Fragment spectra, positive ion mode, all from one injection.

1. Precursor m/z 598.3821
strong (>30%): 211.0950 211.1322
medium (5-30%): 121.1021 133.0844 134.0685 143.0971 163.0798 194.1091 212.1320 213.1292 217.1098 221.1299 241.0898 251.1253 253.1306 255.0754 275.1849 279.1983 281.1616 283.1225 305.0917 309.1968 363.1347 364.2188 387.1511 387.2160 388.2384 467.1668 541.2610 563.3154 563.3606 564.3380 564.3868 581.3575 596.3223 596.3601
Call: Precursor loses NH3 to 581.3575. Fragments with one fitting formula: 121.1021 C9H13+. No formula scored well. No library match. Elutes at 263 s.

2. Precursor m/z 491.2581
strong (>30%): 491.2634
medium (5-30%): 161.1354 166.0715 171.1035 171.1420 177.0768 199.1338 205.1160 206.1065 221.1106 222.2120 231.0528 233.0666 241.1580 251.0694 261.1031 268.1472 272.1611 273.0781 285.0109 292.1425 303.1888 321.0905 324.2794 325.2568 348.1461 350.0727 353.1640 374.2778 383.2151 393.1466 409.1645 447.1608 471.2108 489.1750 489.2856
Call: Tentative composition C22H44KO9+. Another ion of the same compound would help confirm this. Elutes at 297 s.

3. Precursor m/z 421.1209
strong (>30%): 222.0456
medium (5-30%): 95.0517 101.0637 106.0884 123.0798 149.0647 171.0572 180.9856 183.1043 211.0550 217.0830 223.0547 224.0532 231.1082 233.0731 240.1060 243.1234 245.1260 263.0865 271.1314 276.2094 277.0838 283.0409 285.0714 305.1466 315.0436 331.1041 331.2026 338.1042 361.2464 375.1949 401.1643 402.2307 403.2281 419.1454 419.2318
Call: Likely formula C9H13NO2S ([2M+Na]+, ion C18H26N2NaO4S2+). Another ion of the same compound would help confirm this. Elutes at 231 s.
Peak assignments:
240.1060 C12H18NO2S+
180.9856 C5H6N2NaS2+
149.0647 C6H13O2S+

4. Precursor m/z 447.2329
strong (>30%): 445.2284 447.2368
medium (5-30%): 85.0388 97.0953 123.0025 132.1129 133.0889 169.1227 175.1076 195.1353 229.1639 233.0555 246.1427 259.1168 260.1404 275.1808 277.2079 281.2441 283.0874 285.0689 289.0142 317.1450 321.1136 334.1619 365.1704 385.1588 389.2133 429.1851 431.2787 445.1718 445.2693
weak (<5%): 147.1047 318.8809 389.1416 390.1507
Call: Fragments with one fitting formula: 132.1129 C5H14N3O+, 85.0388 C3H5N2O+. No formula scored well. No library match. Elutes at 296 s.

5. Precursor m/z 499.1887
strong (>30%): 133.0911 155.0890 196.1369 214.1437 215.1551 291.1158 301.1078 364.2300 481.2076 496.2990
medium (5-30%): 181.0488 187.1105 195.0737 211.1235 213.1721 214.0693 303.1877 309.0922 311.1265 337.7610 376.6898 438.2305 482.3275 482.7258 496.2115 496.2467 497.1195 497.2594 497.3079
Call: Tentative composition C25H32NaO9+. Another ion of the same compound would help confirm this. Elutes at 194 s.

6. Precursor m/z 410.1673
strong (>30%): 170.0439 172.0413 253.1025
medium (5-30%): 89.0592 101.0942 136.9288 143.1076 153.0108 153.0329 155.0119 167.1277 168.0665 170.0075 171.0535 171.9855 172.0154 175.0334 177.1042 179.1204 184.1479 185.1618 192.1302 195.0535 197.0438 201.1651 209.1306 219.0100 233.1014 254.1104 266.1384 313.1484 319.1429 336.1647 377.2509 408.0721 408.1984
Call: Fragments with one fitting formula: 89.0592 C4H9O2+. Tentative formulas, best first: C15H29N3O8P+ (score 0.16, explains 93%). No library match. Elutes at 222 s.

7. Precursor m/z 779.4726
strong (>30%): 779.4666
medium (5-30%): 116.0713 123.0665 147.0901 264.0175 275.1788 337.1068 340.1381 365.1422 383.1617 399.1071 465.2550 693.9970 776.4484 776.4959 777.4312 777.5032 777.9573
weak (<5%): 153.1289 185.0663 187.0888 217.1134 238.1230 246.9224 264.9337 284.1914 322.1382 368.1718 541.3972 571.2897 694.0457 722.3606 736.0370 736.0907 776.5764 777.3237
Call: Fragments with one fitting formula: 153.1289 C10H17O+, 116.0713 C5H10NO2+. No formula scored well. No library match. Elutes at 401 s.

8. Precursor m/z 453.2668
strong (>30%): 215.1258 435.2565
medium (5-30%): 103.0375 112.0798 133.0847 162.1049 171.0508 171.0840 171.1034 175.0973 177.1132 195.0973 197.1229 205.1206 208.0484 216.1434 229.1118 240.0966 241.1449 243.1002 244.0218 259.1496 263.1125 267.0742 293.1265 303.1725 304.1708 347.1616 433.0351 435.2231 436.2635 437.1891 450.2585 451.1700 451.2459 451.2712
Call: Precursor loses H2O to 435.2565. Fragments with one fitting formula: 103.0375 C4H7O3+. No formula scored well. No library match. Elutes at 224 s.

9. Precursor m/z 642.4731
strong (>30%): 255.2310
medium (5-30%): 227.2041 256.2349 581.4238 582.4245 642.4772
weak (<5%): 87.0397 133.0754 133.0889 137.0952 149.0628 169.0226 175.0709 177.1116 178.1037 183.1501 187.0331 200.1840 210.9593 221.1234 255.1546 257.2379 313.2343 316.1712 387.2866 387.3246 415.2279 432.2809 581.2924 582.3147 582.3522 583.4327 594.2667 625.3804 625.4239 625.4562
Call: Tentatively CCCCCCCCCCCCCC(=O)OCCOCCOCCOCCOCCOCCOCCOCCOCCO or a related isomer (C32H64O11, [M+NH4]+). A better scan would help confirm this. Elutes at 418 s.
Ranked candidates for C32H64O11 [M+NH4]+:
CCCCCCCCCCCCCC(=O)OCCOCCOCCOCCOCCOCCOCCOCCOCCO, p=66%
other, p=34%
Peak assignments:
642.4772 C32H68NO11+ (precursor)
581.4238 C30H61O10+
255.2310 C16H31O2+

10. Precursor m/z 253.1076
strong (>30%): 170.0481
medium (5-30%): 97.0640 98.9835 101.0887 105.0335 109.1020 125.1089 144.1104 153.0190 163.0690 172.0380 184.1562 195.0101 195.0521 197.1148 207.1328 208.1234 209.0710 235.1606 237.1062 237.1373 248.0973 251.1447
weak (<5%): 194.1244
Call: Fragments with one fitting formula: 109.1020 C8H13+. No formula scored well. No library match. Elutes at 276 s.

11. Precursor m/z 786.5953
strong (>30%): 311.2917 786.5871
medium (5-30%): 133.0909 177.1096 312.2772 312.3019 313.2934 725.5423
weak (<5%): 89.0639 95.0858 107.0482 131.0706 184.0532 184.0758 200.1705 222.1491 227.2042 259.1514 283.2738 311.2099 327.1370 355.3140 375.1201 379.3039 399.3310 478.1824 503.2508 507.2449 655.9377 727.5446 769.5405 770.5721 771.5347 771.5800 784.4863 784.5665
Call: Tentatively CCCCCCCCCCCCCCCCCC(=O)OCCOCCOCCOCCOCCOCCOCCOCCOCCOCCOCCO or a related isomer (C40H80O13, [M+NH4]+). Elutes at 484 s.
Ranked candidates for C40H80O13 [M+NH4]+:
CCCCCCCCCCCCCCCCCC(=O)OCCOCCOCCOCCOCCOCCOCCOCCOCCOCCOCCO, p=62%
other, p=38%
Peak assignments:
786.5871 C40H84NO13+ (precursor)
725.5423 C38H77O12+
311.2917 C20H39O2+

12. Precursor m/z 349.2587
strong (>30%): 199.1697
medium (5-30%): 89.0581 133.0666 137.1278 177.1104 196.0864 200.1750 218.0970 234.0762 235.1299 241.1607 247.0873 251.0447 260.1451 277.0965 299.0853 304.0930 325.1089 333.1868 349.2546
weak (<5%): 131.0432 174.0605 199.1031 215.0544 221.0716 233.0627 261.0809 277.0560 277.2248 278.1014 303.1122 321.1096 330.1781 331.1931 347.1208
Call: Fragments with one fitting formula: 89.0581 C4H9O2+. Tentative formulas, best first: C18H37O6+ (score 0.12, explains 34%). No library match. Elutes at 338 s.

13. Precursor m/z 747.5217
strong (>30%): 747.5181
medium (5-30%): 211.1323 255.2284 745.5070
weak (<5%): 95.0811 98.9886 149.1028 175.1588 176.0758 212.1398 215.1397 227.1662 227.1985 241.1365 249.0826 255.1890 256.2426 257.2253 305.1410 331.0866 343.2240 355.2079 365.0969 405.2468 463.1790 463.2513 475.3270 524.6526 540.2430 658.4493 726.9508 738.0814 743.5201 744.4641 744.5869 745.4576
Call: Ion formula C38H76NaO12+; adduct and structure open. Another ion of the same compound would help confirm this. Elutes at 487 s.

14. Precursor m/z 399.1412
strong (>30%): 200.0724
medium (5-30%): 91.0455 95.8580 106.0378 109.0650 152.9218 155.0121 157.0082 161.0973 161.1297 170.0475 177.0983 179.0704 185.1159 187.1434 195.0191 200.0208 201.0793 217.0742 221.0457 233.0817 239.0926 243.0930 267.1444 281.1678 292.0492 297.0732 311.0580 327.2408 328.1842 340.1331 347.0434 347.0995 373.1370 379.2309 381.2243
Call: Tentative composition C18H27N2O4S2+. Another ion of the same compound would help confirm this. Elutes at 230 s.
Peak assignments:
297.0732 C13H17N2O2S2+
239.0926 C13H19S2+
233.0817 C13H13O4+
221.0457 C12H13S2+
217.0742 C15H9N2+
200.0208 C8H10NOS2+
187.1434 C9H19N2O2+
185.1159 C10H17O3+
179.0704 C10H11O3+
170.0475 C4H12NO4S+
161.1297 C7H17N2O2+
161.0973 C11H13O+
157.0082 C5H5N2O2S+
109.0650 C7H9O+

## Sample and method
Source: Homo sapiens
Mass spectrometer: maXis
Preparation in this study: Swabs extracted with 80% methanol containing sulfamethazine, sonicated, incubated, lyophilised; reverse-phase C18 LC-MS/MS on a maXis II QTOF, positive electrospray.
Run details: treatment: decomposition of donor body outdoors; clinical group: deceased; extract: 80% methanol; material: skin swab; method: reverse phase C18, positive ESI, maXis II
Data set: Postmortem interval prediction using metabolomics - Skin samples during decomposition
